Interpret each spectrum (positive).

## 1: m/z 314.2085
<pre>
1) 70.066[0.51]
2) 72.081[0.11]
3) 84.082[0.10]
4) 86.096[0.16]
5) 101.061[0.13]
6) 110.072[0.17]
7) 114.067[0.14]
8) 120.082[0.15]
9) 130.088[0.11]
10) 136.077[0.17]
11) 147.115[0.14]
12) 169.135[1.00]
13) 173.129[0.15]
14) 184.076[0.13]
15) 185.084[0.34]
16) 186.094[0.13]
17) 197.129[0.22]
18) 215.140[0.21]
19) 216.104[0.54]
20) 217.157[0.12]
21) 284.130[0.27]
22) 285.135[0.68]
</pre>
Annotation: [M+H]+ of C15H27N3O4; a weak lead is Pro-Val-Val, CC(C)C(NC(=O)C(NC(=O)C1CCCN1)C(C)C)C(=O)O or something close to it. Estimated probability 0.55. tR 2.8 min.
Possible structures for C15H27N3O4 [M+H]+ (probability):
- Pro-Val-Val, CC(C)C(NC(=O)C(NC(=O)C1CCCN1)C(C)C)C(=O)O: 0.55
- Val-Pro-Val, CC(C)C(N)C(=O)N1CCCC1C(=O)NC(C(=O)O)C(C)C: 0.08
- other: 0.37
Peaks:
- m/z 70.066 C4H8N+
- m/z 72.081 C4H10N+
- m/z 84.082 C5H10N+
- m/z 86.096 C5H12N+
- m/z 101.061 C5H9O2+
- m/z 110.072 C5H8N3+
- m/z 114.067 C4H8N3O+
- m/z 120.082 C8H10N+
- m/z 130.088 C6H12NO2+
- m/z 136.077 C8H10NO+
- m/z 147.115 C6H15N2O2+
- m/z 169.135 C9H17N2O+
- m/z 173.129 C8H17N2O2+
- m/z 185.084 C9H13O4+
- m/z 186.094 C12H12NO+
- m/z 197.129 C10H17N2O2+
- m/z 215.140 C10H19N2O3+ (loss of C5H9NO)
- m/z 217.157 C10H21N2O3+ (loss of C5H7NO)

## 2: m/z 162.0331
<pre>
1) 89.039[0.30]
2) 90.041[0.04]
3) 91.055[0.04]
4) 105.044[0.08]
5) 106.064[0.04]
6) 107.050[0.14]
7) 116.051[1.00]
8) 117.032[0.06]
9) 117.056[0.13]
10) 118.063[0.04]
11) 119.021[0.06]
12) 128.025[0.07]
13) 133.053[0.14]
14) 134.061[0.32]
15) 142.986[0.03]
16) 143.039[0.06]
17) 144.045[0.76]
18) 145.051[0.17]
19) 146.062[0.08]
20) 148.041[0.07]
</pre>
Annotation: By mass alone: 89.039 C7H5+. Formula: undetermined. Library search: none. tR 2.9 min.

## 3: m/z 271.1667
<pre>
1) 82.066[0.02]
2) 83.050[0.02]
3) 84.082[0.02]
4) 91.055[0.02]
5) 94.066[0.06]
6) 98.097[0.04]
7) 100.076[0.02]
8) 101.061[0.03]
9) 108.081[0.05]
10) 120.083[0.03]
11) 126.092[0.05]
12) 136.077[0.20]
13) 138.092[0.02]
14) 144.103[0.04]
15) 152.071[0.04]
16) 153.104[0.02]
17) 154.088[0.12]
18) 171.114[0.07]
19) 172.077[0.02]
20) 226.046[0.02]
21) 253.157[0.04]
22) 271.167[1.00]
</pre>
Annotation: Ion C13H23N2O4+, likely [M+H]+ of C13H22N2O4; structure open. Estimated probability 0.78. tR 2.9 min.
Possible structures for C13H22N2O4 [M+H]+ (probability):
- O=C(O)CCCCN=CCC=NCCCCC(=O)O (in silico): 0.10
- other: 0.90
Peaks:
- m/z 82.066 C5H8N+
- m/z 83.050 C5H7O+
- m/z 84.082 C5H10N+
- m/z 91.055 C7H7+
- m/z 94.066 C6H8N+
- m/z 98.097 C6H12N+
- m/z 100.076 C5H10NO+
- m/z 101.061 C5H9O2+
- m/z 108.081 C7H10N+
- m/z 120.083 C8H10N+
- m/z 126.092 C7H12NO+
- m/z 136.077 C8H10NO+
- m/z 138.092 C8H12NO+
- m/z 144.103 C7H14NO2+
- m/z 152.071 C8H10NO2+
- m/z 153.104 C8H13N2O+
- m/z 154.088 C8H12NO2+
- m/z 171.114 C8H15N2O2+
- m/z 172.077 C11H10NO+ (loss of C2H13NO3)
- m/z 253.157 C13H21N2O3+ (loss of H2O)
- m/z 271.167 C13H23N2O4+ precursor

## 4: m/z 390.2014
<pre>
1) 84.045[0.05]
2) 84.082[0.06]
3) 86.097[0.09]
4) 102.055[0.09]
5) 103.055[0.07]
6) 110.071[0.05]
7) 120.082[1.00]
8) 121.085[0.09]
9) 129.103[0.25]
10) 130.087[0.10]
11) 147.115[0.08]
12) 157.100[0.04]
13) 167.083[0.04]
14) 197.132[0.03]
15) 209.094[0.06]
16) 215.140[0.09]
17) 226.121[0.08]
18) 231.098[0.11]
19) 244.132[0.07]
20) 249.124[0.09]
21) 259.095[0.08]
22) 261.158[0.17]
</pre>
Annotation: Precursor loses C5H7NO3 to 261.158. By mass alone: 120.082 C8H10N+, 103.055 C8H7+, 102.055 C4H8NO2+, 86.097 C5H12N+, 84.082 C5H10N+. Formula: undetermined. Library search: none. tR 2.9 min.

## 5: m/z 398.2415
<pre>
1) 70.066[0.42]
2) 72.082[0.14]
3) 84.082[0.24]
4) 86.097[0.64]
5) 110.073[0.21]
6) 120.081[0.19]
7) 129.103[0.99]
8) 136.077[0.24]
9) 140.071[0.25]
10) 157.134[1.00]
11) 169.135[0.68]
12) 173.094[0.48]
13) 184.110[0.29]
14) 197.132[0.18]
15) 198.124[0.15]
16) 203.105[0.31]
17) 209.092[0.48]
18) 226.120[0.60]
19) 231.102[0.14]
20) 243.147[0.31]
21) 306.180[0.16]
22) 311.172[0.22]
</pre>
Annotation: By mass alone: 120.081 C8H10N+, 86.097 C5H12N+, 84.082 C5H10N+, 72.082 C4H10N+, 70.066 C4H8N+. Formula: undetermined. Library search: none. tR 2.9 min.

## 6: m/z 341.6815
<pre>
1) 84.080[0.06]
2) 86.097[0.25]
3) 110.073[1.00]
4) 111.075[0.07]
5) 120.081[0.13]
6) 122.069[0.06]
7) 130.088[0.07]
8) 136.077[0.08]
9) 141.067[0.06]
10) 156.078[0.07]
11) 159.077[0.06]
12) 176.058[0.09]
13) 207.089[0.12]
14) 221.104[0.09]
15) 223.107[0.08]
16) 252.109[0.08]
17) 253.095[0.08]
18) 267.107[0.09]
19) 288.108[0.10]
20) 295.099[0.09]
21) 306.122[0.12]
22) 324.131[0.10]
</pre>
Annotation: By mass alone: 130.088 C6H12NO2+, 86.097 C5H12N+, 84.080 C5H10N+. Formula: undetermined. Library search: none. tR 2.9 min.

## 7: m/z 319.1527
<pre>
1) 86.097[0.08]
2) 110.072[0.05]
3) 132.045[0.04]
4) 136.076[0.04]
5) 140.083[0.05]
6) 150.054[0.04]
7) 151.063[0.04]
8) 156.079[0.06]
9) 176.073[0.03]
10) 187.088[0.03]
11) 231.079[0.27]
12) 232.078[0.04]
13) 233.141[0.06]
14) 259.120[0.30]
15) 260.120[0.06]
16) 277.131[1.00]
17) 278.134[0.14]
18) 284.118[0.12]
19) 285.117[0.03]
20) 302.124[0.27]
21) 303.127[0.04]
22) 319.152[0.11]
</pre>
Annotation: Ion formula probably C14H19N6O3+. A better scan would help confirm this. Estimated probability 0.75. tR 2.9 min.
Peaks:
- m/z 86.097 C5H12N+
- m/z 110.072 C5H8N3+
- m/z 132.045 C8H6NO+
- m/z 136.076 C8H10NO+
- m/z 140.083 C6H10N3O+
- m/z 231.079 C12H11N2O3+ (loss of C2H8N4)
- m/z 233.141 C12H17N4O+ (loss of C2H2N2O2)
- m/z 259.120 C13H15N4O2+ (loss of CH4N2O)
- m/z 277.131 C13H17N4O3+ (loss of CH2N2)
- m/z 284.118 C14H14N5O2+ (loss of H2O + NH3)
- m/z 302.124 C14H16N5O3+ (loss of NH3)
- m/z 319.152 C14H19N6O3+ precursor

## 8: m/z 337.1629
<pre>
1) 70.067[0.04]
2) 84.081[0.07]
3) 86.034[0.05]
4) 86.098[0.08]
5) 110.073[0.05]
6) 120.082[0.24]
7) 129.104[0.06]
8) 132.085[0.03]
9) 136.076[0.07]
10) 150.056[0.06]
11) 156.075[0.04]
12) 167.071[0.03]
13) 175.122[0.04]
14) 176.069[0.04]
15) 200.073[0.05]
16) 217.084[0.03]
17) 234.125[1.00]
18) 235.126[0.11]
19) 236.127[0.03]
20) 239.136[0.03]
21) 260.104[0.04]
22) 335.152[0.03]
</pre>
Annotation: By mass alone: 120.082 C8H10N+, 84.081 C5H10N+. Formula: undetermined. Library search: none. tR 3.0 min.

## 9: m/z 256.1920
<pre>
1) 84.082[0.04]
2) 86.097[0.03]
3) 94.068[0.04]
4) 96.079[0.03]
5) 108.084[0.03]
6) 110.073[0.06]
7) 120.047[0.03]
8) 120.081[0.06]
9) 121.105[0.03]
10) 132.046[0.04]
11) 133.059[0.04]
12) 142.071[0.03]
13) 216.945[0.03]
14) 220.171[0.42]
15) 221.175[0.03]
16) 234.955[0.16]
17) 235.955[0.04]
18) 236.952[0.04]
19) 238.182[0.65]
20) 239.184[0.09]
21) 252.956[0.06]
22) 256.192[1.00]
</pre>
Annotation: Ion formula probably C14H26NO3+. Estimated probability 0.64. tR 3.0 min.
Peaks:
- m/z 84.082 C5H10N+
- m/z 86.097 C5H12N+
- m/z 120.081 C8H10N+
- m/z 220.171 C14H22NO+ (loss of 2 H2O)
- m/z 238.182 C14H24NO2+ (loss of H2O)
- m/z 256.192 C14H26NO3+ precursor

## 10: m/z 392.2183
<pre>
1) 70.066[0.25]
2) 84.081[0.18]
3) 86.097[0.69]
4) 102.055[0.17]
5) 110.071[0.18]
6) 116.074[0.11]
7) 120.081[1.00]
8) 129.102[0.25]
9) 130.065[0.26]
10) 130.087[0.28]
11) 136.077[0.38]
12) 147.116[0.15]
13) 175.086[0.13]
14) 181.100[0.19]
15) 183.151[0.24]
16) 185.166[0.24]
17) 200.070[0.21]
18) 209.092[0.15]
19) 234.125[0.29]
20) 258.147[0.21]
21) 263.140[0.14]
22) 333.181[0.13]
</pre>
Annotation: By mass alone: 136.077 C8H10NO+, 120.081 C8H10N+, 102.055 C4H8NO2+, 86.097 C5H12N+, 84.081 C5H10N+, 70.066 C4H8N+. Formula: undetermined. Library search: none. tR 3.1 min.

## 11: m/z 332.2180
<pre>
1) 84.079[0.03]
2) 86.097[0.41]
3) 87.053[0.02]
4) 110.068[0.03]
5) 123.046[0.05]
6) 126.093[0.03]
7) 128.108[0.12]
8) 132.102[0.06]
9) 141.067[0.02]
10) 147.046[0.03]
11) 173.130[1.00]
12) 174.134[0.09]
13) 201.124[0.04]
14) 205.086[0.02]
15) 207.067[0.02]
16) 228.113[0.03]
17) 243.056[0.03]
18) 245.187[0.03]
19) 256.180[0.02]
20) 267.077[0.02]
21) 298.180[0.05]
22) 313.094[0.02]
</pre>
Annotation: [M+H]+ of C15H29N3O5; a weak lead is Ser-Ile-Leu, CCC(C)C(NC(=O)C(N)CO)C(=O)NC(CC(C)C)C(=O)O or something close to it. Likely class: Carboxylic acids and derivatives. Estimated probability 0.51. tR 3.5 min.
Possible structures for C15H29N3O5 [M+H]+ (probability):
- Ser-Ile-Ile, CCC(C)C(NC(=O)C(NC(=O)C(N)CO)C(C)CC)C(=O)O: 0.16
- Ser-Ile-Leu, CCC(C)C(NC(=O)C(N)CO)C(=O)NC(CC(C)C)C(=O)O: 0.10
- Ser-Leu-Leu, CC(C)CC(NC(=O)C(CC(C)C)NC(=O)C(N)CO)C(=O)O: 0.04
- Ser-Leu-Ile, CCC(C)C(NC(=O)C(CC(C)C)NC(=O)C(N)CO)C(=O)O: 0.04
- other: 0.66
Peaks:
- m/z 86.097 C5H12N+
- m/z 128.108 C7H14NO+
- m/z 132.102 C6H14NO2+
- m/z 173.130 C8H17N2O2+
- m/z 201.124 C9H17N2O3+
- m/z 298.180 C14H24N3O4+ (loss of CH6O)

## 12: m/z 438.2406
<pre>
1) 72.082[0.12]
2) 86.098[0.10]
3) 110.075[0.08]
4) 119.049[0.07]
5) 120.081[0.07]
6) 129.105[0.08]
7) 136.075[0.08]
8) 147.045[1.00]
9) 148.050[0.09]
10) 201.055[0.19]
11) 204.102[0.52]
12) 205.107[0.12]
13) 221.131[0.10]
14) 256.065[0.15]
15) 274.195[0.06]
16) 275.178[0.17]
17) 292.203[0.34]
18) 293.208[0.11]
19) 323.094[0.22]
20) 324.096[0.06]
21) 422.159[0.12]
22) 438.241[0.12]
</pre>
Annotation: [M+H]+ of C25H31N3O4, probably Dicoumaroyl Spermidine, O=C(C=Cc1ccc(O)cc1)NCCCCNCCCNC(=O)C=Cc1ccc(O)cc1. Estimated probability 0.73. tR 3.6 min.
Possible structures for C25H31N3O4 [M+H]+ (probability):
- Dicoumaroyl Spermidine, O=C(C=Cc1ccc(O)cc1)NCCCCNCCCNC(=O)C=Cc1ccc(O)cc1: 0.73
- O=C1CC(c2ccc(O)cc2)NCCCN(C(=O)C=Cc2ccc(O)cc2)CCCCN1: 0.07
- other: 0.20
Peaks:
- m/z 72.082 C4H10N+
- m/z 86.098 C5H12N+
- m/z 120.081 C8H10N+
- m/z 136.075 C8H10NO+
- m/z 147.045 C9H7O2+ coumaroyl acylium
- m/z 201.055 C12H9O3+
- m/z 204.102 C12H14NO2+ (piece *CCCNC(=O)C=Cc1ccc(O)cc1)
- m/z 221.131 C12H17N2O2+ (piece *NCCCNC(=O)C=Cc1ccc(O)cc1)
- m/z 275.178 C16H23N2O2+
- m/z 292.203 C16H26N3O2+
- m/z 438.241 C25H32N3O4+ precursor

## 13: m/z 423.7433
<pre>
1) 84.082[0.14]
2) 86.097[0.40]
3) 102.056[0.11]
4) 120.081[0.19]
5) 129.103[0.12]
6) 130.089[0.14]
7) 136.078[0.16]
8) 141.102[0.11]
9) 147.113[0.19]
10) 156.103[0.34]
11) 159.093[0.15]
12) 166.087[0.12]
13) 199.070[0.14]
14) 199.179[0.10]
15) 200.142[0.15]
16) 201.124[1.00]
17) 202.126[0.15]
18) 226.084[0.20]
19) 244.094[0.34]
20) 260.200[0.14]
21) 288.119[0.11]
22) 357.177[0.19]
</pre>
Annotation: By mass alone: 147.113 C6H15N2O2+, 136.078 C8H10NO+, 120.081 C8H10N+, 102.056 C4H8NO2+, 86.097 C5H12N+, 84.082 C5H10N+. Formula: undetermined. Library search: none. tR 3.6 min.

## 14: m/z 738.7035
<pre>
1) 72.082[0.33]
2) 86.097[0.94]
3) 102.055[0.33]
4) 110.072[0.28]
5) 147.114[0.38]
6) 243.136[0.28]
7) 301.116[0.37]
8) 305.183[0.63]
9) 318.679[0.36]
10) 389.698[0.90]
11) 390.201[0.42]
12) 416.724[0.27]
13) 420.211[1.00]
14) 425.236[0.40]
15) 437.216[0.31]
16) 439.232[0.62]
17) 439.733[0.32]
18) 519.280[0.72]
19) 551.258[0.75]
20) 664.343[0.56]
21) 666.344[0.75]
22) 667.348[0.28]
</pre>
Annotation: By mass alone: 102.055 C4H8NO2+, 86.097 C5H12N+, 72.082 C4H10N+. Formula: undetermined. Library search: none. tR 3.7 min.

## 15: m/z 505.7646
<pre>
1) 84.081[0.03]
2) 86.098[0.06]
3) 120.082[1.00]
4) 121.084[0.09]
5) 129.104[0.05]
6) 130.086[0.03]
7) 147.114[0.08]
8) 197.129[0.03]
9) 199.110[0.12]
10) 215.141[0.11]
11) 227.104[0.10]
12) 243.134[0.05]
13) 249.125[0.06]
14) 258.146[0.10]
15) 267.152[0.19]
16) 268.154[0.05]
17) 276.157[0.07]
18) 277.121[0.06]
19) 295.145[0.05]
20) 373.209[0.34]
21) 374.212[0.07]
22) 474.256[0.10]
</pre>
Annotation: By mass alone: 120.082 C8H10N+, 86.098 C5H12N+. Formula: undetermined. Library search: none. tR 3.7 min.

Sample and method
Organism: Mus musculus
Instrument: maXis
Preparation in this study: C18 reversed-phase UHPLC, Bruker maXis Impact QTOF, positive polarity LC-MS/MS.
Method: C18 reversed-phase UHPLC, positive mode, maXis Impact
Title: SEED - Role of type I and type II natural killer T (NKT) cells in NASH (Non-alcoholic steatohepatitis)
